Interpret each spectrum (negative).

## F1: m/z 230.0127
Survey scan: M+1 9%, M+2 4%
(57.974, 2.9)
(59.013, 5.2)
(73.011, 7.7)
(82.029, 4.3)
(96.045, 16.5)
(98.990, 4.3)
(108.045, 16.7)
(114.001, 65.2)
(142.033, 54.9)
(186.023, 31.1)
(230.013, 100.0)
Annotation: Tentatively O=C(O)C1CSC2(C(=O)O)CCC(=O)N12 (C8H9NO5S, [M-H]-). Likely class: Carboxylic acids and derivatives. Retention time: 0.8 min. CE 57.
Chance of each structure for C8H9NO5S [M-H]-: O=C(O)C1CSC2(C(=O)O)CCC(=O)N12 (54%); none of these (46%)
Peak assignments: 230.013: C8H8NO5S- (precursor); 186.023: C7H8NO3S- loss of CO2; 142.033: C6H8NOS- loss of C2O4; 114.001: C4H4NOS-; 108.045: C6H6NO-; 98.990: C4H3OS-; 96.045: C5H6NO-; 82.029: C4H4NO-; 73.011: C3H5S-; 59.013: C2H3O2-; 57.974: CNS-

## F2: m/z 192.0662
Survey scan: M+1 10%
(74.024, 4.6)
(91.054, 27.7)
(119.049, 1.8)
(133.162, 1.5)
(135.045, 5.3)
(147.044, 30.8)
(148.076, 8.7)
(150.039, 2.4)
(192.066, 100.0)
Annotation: Likely N-Formyl-phenylalanine, O=CNC(Cc1ccccc1)C(=O)O (C10H11NO3, [M-H]-). Likely class: Carboxylic acids and derivatives. Retention time: 0.8 min. CE 57.
Chance of each structure for C10H11NO3 [M-H]-: N-Formyl-phenylalanine, O=CNC(Cc1ccccc1)C(=O)O (79%); none of these (21%)
Peak assignments: 192.066: C10H10NO3- (precursor); 148.076: C9H10NO- loss of CO2; 147.044: C9H7O2- loss of CH3NO; 135.045: C8H7O2- loss of C2H3NO; 119.049: C8H7O- loss of C2H3NO2; 91.054: C7H7- (*Cc1ccccc1); 74.024: C2H4NO2- glycinate

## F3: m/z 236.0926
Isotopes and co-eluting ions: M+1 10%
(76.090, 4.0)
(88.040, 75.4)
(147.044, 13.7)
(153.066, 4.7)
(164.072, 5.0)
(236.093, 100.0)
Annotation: Tentatively N-lactoyl-phenylalanine, CC(O)C(=O)NC(Cc1ccccc1)C(=O)O or a related isomer (C12H15NO4, [M-H]-). Likely class: Carboxylic acids and derivatives. Retention time: 0.8 min. CE 57.
Chance of each structure for C12H15NO4 [M-H]-: N-lactoyl-phenylalanine, CC(O)C(=O)NC(Cc1ccccc1)C(=O)O (31%); 1-carboxyethylphenylalanine, CC(NC(Cc1ccccc1)C(=O)O)C(=O)O (6%); 2-[(2-methoxyacetyl)amino]-3-phenylpropanoic acid, COCC(=O)NC(Cc1ccccc1)C(=O)O (4%); none of these (59%)
Peak assignments: 236.093: C12H14NO4- (precursor); 164.072: C9H10NO2- loss of C3H4O2; 147.044: C9H7O2- loss of C3H7NO2; 88.040: C3H6NO2-

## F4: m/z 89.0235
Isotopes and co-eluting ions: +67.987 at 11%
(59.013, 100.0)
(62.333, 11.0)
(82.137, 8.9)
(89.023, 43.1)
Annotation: Ion C3H5O3-, likely [M-H]- of C3H6O3; structure open. A better scan would help confirm this. Retention time: 0.8 min. CE 57.
Chance of each structure for C3H6O3 [M-H]-: 3-hydroxypropionic acid, O=C(O)CCO (5%); Methoxyacetic acid, COCC(=O)O (3%); 3-(hydroxymethyl)oxiran-2-ol, OCC1OC1O (3%); none of these (89%)
Peak assignments: 89.023: C3H5O3- (precursor); 59.013: C2H3O2- loss of CH2O

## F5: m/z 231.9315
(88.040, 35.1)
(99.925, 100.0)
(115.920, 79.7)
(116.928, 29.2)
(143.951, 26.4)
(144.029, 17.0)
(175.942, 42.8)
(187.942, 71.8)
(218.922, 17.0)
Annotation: Reads as inorganic or metal-containing ion. Retention time: 0.8 min. CE 57.

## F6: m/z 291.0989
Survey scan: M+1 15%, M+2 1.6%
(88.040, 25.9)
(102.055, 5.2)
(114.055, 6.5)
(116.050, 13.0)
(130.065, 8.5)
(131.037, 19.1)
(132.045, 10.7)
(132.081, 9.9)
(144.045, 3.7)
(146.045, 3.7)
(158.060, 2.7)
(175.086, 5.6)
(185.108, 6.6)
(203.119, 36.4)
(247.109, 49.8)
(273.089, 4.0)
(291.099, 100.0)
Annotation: Tentative composition C14H15N2O5-. Retention time: 0.8 min. CE 57.
Peak assignments: 291.099: C14H15N2O5- (precursor); 273.089: C14H13N2O4- loss of H2O; 247.109: C13H15N2O3- loss of CO2; 203.119: C12H15N2O- loss of C2O4; 185.108: C12H13N2-; 175.086: C10H11N2O-; 158.060: C10H8NO-; 146.045: C5H8NO4-; 144.045: C9H6NO-; 132.081: C9H10N-; 132.045: C8H6NO-; 130.065: C9H8N-; 116.050: C8H6N-; 114.055: C5H8NO2-; 102.055: C4H8NO2-; 88.040: C3H6NO2-

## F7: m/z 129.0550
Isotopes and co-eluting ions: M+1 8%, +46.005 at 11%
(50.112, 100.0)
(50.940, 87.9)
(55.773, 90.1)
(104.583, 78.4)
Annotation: Tentative composition C6H9O3-. A better scan would help confirm this. Some main peaks are unassigned, so the spectrum may be mixed. Retention time: 0.8 min. CE 57.

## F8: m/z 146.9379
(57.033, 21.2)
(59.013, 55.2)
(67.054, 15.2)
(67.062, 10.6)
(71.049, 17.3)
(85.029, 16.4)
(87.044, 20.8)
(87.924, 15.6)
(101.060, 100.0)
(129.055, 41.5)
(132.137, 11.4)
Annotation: Reads as inorganic or metal-containing ion. A better scan would help confirm this. The spectrum may be mixed. Retention time: 0.8 min. CE 57.

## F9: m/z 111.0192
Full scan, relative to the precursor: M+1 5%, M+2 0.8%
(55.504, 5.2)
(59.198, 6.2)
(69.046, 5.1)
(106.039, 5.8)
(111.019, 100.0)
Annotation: Tentative composition C4H3N2O2-. A better scan would help confirm this. Retention time: 0.9 min. CE 57.

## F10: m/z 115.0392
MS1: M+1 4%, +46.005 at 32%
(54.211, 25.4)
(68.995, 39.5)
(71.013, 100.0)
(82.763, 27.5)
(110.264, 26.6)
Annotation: Ion formula C5H7O3-; adduct and structure open. Some main peaks are unassigned, so the spectrum may be mixed. Retention time: 0.9 min. CE 57.

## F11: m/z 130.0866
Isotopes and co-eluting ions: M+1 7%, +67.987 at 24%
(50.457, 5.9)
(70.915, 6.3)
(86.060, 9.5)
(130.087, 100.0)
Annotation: Ion C6H12NO2-, likely [M-H]- of C6H13NO2; structure open. Retention time: 0.9 min. CE 57.

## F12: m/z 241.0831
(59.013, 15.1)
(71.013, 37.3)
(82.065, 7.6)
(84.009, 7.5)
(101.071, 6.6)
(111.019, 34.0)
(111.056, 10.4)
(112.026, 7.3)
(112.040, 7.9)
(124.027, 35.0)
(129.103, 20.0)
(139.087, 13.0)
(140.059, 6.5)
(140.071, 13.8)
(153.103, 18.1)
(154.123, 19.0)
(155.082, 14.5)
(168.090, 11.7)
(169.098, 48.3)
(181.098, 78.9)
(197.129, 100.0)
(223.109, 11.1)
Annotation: Tentative composition C8H18O6P-. Another ion of the same compound would help confirm this. The spectrum may be mixed. Retention time: 0.9 min. CE 57.
Peak assignments: 169.098: C6H18O3P- loss of C2O3; 155.082: C5H16O3P- loss of C3H2O3; 71.013: C3H3O2-; 59.013: C2H3O2-

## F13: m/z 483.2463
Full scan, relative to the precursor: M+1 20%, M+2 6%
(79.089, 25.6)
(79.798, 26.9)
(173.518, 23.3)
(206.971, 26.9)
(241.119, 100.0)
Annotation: Tentative composition C22H35N4O8-. Another ion of the same compound would help confirm this. Retention time: 0.9 min. CE 57.

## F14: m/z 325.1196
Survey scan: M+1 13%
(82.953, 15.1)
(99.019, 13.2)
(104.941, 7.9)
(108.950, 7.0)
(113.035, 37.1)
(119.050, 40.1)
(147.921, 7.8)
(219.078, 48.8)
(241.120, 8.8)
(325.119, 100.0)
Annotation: Likely O=C1NC(Cc2ccc(O)cc2)C(=O)NC1Cc1ccc(O)cc1 or a close isomer (C18H18N2O4, [M-H]-). Likely class: Carboxylic acids and derivatives. Retention time: 0.9 min. CE 57.
Chance of each structure for C18H18N2O4 [M-H]-: O=C1NC(Cc2ccc(O)cc2)C(=O)NC1Cc1ccc(O)cc1 (80%); none of these (20%)
Peak assignments: 325.119: C18H17N2O4- (precursor); 241.120: C16H17O2- loss of C2N2O2; 219.078: C16H11O-; 119.050: C8H7O-; 113.035: C4H5N2O2-; 99.019: C3H3N2O2-

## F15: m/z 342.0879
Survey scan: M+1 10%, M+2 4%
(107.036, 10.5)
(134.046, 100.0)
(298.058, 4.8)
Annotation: Likely 5'-methylthioadenosine, CSCC1OC(n2cnc3c(N)ncnc32)C(O)C1O (C11H15N5O3S, [M+HCOO]-). Retention time: 0.9 min. CE 57.
Chance of each structure for C11H15N5O3S [M+HCOO]-: 5'-methylthioadenosine, CSCC1OC(n2cnc3c(N)ncnc32)C(O)C1O (84%); none of these (16%)
Peak assignments: 298.058: C10H12N5O4S- loss of C2H4O; 134.046: C5H4N5- deprotonated adenine

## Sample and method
MS platform: Thermo Q Exactive HF hybrid Orbitrap
This injection: run type: medium control; dose: 20 µM; medium: Brain Heart Infusion; treatment: Enalaprilmaleate; material: bacterial growth medium; chromatography: HILIC; ACQUITY UPLC BEH Amide (150 x 2.1mm,1.7um)
Study: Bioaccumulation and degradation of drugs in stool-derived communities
